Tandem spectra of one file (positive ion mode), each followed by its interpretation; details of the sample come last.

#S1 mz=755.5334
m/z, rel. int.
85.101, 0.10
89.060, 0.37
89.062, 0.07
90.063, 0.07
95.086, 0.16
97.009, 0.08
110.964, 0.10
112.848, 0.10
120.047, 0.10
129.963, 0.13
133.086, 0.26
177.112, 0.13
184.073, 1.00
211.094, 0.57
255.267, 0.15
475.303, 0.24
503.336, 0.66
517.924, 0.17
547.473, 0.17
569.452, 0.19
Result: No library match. Formula: undetermined. By mass alone: 95.086 C7H11+, 89.060 C4H9O2+, 85.101 C6H13+. Commonly read as 89.060 (polyethylene glycol unit), though other structures fit. The spectrum may be mixed. It comes off at 471 s. CE 35.

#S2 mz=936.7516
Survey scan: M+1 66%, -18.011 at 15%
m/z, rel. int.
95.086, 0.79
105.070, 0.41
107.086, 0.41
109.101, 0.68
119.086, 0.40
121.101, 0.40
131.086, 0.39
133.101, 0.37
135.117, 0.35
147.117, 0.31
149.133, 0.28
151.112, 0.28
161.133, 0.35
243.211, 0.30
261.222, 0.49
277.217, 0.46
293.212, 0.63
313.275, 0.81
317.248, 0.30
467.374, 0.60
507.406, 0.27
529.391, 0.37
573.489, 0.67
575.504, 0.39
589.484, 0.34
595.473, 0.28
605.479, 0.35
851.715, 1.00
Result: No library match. Formula: undetermined. By mass alone: 161.133 C12H17+, 151.112 C10H15O+, 149.133 C11H17+, 147.117 C11H15+, 135.117 C10H15+, 131.086 C10H11+, 121.101 C9H13+, 119.086 C9H11+, 109.101 C8H13+, 107.086 C8H11+, 105.070 C8H9+, 95.086 C7H11+. It comes off at 478 s. CE 35.

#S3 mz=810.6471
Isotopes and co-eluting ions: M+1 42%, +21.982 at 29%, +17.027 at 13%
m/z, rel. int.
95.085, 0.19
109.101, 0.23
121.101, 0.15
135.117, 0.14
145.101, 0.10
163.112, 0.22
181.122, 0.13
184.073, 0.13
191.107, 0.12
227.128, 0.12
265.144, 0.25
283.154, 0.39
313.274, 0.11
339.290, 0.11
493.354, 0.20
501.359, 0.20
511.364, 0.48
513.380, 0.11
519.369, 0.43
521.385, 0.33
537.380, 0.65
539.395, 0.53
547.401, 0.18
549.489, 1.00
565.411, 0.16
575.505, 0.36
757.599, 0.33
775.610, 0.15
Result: Ion formula probably C47H88NO9+. It comes off at 477 s. CE 35.
Fragment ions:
95.085 = C7H11+
109.101 = C8H13+
121.101 = C9H13+
135.117 = C10H15+
145.101 = C11H13+
163.112 = C11H15O+
181.122 = C11H17O2+
184.073 = C9H12O4+•
191.107 = C12H15O2+
227.128 = C12H19O4+
265.144 = C15H21O4+
283.154 = C15H23O5+
313.274 = C19H37O3+
339.290 = C21H39O3+
493.354 = C29H49O6+
511.364 = C29H51O7+
513.380 = C29H53O7+
521.385 = C31H53O6+
537.380 = C31H53O7+
539.395 = C31H55O7+
549.489 = C35H65O4+
565.411 = C33H57O7+
575.505 = C37H67O4+
757.599 = C47H81O7+ (2 H2O + NH3 lost)
775.610 = C47H83O8+ (H2O + NH3 lost)

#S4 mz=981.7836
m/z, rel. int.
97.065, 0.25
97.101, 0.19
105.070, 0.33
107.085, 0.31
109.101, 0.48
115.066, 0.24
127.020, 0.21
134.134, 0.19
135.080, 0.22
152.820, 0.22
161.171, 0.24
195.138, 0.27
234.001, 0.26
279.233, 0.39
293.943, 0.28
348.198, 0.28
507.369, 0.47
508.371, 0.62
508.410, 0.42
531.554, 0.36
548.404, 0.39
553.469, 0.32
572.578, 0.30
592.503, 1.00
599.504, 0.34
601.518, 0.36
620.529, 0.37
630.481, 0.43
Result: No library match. Formula: undetermined. By mass alone: 135.080 C9H11O+, 109.101 C8H13+, 107.085 C8H11+, 105.070 C8H9+, 97.101 C7H13+, 97.065 C6H9O+. It comes off at 477 s. CE 35.

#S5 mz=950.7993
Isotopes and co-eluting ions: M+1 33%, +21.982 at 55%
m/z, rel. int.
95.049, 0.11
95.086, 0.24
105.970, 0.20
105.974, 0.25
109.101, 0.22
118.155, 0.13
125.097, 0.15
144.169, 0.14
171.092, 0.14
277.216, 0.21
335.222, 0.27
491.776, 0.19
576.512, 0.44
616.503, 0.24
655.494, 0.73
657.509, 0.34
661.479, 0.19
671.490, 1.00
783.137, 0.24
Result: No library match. Formula: undetermined. By mass alone: 171.092 C11H11N2+, 125.097 C8H13O+, 109.101 C8H13+, 95.086 C7H11+, 95.049 C6H7O+. It comes off at 474 s. CE 35.

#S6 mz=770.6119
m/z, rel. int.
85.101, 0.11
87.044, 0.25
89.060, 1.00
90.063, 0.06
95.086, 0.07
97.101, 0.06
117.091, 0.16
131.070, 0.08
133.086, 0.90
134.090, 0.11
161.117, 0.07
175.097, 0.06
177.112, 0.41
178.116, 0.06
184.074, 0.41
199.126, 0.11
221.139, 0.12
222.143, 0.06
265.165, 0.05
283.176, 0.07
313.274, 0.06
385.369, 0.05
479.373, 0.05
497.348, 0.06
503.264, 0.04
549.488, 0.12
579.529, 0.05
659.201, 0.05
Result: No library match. Formula: undetermined. By mass alone: 161.117 C8H17O3+, 131.070 C6H11O3+, 117.091 C6H13O2+, 97.101 C7H13+, 95.086 C7H11+, 89.060 C4H9O2+, 87.044 C4H7O2+, 85.101 C6H13+. Commonly read as 89.060 (polyethylene glycol unit), though other structures fit. It comes off at 480 s. CE 35.

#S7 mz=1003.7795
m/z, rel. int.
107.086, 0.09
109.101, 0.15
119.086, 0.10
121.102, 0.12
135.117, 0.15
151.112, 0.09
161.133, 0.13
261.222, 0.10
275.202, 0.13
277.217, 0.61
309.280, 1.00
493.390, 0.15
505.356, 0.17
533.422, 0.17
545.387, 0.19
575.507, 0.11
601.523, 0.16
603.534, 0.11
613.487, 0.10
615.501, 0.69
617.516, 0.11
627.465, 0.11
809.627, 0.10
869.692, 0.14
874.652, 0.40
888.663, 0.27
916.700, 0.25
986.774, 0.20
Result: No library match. Formula: undetermined. By mass alone: 151.112 C10H15O+, 135.117 C10H15+, 121.102 C9H13+, 119.086 C9H11+, 109.101 C8H13+, 107.086 C8H11+. It comes off at 471 s. CE 35.

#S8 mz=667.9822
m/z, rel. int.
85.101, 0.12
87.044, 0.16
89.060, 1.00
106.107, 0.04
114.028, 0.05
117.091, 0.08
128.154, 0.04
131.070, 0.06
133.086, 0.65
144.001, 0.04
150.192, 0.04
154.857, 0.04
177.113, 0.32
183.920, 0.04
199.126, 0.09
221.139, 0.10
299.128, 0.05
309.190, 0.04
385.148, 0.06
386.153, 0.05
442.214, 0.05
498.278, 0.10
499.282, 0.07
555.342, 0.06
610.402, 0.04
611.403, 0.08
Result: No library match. Formula: undetermined. By mass alone: 131.070 C6H11O3+, 117.091 C6H13O2+, 89.060 C4H9O2+, 87.044 C4H7O2+, 85.101 C6H13+. Commonly read as 89.060 (polyethylene glycol unit), though other structures fit. The spectrum may be mixed. It comes off at 478 s. CE 35.

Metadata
Species: Homo sapiens
Acquired on: Obitrap ID-X Tribrid
This injection: time: 2-10 days (fresh, pre-placement); decomposition stage: Fresh; material: tibial bone; method: reversed-phase C18, positive ESI, lipidomics; clinical group: deceased body donor
Data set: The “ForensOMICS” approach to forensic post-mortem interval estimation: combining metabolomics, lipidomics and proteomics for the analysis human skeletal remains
